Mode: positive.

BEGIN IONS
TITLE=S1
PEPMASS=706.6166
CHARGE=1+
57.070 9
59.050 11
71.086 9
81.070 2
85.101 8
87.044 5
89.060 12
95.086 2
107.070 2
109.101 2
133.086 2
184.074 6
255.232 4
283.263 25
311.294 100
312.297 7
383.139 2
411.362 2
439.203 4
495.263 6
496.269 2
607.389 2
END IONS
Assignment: [M+NH4]+ of C40H80O8; a weak lead is CCCCCCCCCCCCCCCC(=O)OCCOCCOCCOCCOCCOCCOCCCCCCCCCCCC or something close to it. A better scan would help confirm this. Confidence 0.52. Retention time: 410 s.
Peaks: m/z 311.294 C20H39O2+ | m/z 283.263 C18H35O2+ | m/z 255.232 C16H31O2+ | m/z 87.044 C4H7O2+ | m/z 85.101 C6H13+ | m/z 71.086 C5H11+ | m/z 59.050 C3H7O+ | m/z 57.070 C4H9+
Possible structures for C40H80O8 [M+NH4]+ (probability): CCCCCCCCCCCCCCCC(=O)OCCOCCOCCOCCOCCOCCOCCCCCCCCCCCC 0.52 | not listed 0.48

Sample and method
Acquired on: Q Exactive
Study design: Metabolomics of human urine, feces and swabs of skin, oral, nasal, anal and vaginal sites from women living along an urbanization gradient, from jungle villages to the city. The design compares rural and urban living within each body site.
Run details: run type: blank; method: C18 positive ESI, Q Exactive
Data set: Amerindians UrbanizationGradient
Tags: feces, urine, skin, urban
Repository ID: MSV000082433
